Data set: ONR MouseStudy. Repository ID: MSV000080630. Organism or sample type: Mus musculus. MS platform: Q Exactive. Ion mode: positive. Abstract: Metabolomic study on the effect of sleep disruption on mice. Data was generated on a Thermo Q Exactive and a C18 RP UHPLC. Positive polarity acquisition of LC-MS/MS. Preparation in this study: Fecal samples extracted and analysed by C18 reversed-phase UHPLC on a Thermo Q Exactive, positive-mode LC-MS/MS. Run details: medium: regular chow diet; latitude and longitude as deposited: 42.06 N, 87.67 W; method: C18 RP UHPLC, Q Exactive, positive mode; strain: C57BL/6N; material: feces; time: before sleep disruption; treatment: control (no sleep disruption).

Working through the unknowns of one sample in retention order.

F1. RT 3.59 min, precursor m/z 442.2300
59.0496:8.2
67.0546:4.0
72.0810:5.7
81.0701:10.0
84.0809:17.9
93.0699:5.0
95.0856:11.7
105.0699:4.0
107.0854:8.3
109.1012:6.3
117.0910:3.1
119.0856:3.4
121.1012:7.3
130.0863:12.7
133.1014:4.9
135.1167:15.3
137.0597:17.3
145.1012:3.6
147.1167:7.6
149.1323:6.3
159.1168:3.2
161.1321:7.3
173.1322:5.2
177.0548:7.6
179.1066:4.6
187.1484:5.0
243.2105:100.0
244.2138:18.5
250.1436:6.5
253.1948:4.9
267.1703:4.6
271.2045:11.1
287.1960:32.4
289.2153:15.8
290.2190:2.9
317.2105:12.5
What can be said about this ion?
Ion formula probably C24H32N3O5+. This spectrum alone may not be enough to confirm it. Estimated probability 0.64.
Possible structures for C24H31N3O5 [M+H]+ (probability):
  Tyr-Phe-Leu, CC(C)CC(NC(=O)C(Cc1ccccc1)NC(=O)C(N)Cc1ccc(O)cc1)C(=O)O, p=0.05
  Phe-Tyr-Leu, CC(C)CC(NC(=O)C(Cc1ccc(O)cc1)NC(=O)C(N)Cc1ccccc1)C(=O)O, p=0.04
  Phe-Tyr-Ile, CCC(C)C(NC(=O)C(Cc1ccc(O)cc1)NC(=O)C(N)Cc1ccccc1)C(=O)O, p=0.03
  something else, p=0.88

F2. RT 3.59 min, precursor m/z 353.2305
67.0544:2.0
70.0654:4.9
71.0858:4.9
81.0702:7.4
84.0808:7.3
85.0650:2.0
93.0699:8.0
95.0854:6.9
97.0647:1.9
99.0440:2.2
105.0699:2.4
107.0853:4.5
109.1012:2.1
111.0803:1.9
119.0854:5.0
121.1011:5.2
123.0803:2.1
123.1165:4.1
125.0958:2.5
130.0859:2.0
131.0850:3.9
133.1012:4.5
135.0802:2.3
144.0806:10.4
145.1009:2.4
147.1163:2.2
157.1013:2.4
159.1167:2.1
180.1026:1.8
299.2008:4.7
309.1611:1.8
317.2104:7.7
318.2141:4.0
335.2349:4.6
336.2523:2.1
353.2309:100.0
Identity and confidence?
Neutral losses: 2 H2O to 317.2104, 3 H2O to 299.2008. Fragments with one fitting formula: 144.0806 C10H10N+, 95.0854 C7H11+, 93.0699 C7H9+, 84.0808 C5H10N+, 81.0702 C6H9+. Often a marker: 84.0808 (lysine or pipecolate immonium); isomers are possible. No formula scored well. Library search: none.

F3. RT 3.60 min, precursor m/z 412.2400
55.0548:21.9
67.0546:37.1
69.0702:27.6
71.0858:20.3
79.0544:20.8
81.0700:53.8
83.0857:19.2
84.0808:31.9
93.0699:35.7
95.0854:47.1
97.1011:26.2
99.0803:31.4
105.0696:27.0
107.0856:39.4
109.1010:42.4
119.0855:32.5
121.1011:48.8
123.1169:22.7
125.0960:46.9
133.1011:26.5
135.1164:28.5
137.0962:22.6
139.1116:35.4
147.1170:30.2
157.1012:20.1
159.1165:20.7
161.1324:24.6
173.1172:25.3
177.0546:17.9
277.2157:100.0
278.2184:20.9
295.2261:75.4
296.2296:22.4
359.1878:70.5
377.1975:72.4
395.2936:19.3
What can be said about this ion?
Fragments: 377.1975 C18H33O6S+, 359.1878 C18H31O5S+. The ion is C18H38NO7S+. Estimated probability 0.92.
